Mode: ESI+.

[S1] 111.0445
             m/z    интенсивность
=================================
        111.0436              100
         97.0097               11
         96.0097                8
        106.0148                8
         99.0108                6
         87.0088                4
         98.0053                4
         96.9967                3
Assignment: Tentative composition C6H7O2+. This scan alone may not settle the call. It comes off at 0.7 min.

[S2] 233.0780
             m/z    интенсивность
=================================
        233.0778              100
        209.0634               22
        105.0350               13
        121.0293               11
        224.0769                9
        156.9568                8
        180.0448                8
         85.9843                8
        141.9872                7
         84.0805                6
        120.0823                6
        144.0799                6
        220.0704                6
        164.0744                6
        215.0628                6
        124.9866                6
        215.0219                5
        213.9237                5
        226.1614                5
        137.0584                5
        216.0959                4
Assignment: Low-mass fragments fit 84.0805 C5H10N+. No confident formula. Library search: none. It comes off at 0.9 min.

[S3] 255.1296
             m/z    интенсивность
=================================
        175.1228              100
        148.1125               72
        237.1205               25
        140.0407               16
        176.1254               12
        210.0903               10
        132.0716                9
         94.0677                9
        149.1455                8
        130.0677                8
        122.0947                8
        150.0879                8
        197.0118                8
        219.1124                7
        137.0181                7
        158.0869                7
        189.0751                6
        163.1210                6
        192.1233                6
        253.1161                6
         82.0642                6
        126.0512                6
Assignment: Low-mass fragments fit 148.1125 C10H14N+, 82.0642 C5H8N+. No confident formula. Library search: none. It comes off at 0.8 min.

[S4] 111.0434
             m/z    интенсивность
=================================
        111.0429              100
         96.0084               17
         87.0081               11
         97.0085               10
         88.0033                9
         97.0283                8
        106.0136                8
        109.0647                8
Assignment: Tentative composition C6H7O2+. This scan alone may not settle the call. It comes off at 0.6 min.

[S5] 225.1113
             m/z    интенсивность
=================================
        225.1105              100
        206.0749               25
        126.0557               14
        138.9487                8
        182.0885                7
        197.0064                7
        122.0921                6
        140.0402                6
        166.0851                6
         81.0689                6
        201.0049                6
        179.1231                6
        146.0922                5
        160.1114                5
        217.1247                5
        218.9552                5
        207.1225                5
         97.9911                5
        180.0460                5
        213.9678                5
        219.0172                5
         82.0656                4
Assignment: Low-mass fragments fit 160.1114 C11H14N+, 82.0656 C5H8N+, 81.0689 C6H9+. No confident formula. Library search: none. It comes off at 0.8 min.

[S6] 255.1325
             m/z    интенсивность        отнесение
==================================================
        175.1226              100 C11H15N2+ (loss of CH4O4)
        148.1097               59
        237.1231               43 C12H17N2O3+ (loss of H2O)
         84.0821               26
        176.1245               16
        149.1133               15
        205.0384               14
        163.1244               14
        133.0852               12       C6H13O3+
        191.1039               12
        238.0623               12
        176.1084               12
        195.0252               10
        168.0695               10
         94.0667                9
        146.0967                9       C10H12N+
        229.1306                9
        200.0159                9
        164.1096                8
        219.1099                8
        121.0993                8
        227.1415                8
Assignment: Likely pyrraline, NC(CCCCn1c(C=O)ccc1CO)C(=O)O or a close isomer (C12H18N2O4, [M+H]+). It comes off at 0.7 min.
Structure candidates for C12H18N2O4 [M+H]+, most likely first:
  0.43 pyrraline, NC(CCCCn1c(C=O)ccc1CO)C(=O)O
  0.57 not listed

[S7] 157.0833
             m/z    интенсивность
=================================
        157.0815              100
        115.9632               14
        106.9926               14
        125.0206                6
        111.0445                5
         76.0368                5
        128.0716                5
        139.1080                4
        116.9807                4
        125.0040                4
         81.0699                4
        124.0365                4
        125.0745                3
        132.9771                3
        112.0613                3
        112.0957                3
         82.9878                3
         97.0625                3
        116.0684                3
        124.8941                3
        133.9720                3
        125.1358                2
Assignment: Neutral losses: CH3NO to 112.0613, C2H4O2 to 97.0625. Low-mass fragments fit 111.0445 C6H7O2+. No confident formula. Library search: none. It comes off at 0.6 min.

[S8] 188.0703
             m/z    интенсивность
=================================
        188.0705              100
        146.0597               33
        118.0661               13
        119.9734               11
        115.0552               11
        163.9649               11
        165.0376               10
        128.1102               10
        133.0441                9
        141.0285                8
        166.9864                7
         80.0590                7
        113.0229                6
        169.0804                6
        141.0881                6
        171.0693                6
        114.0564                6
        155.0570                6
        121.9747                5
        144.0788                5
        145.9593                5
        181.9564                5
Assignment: Ion formula C11H10NO2+; adduct and structure open. It comes off at 0.9 min.

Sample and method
Species: Homo sapiens
Instrument: maXis
Preparation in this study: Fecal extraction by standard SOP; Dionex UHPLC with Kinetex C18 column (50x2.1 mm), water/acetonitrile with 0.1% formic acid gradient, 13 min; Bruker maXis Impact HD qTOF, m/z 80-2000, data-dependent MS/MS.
Material: feces
Title: Danone fermentation study
Repository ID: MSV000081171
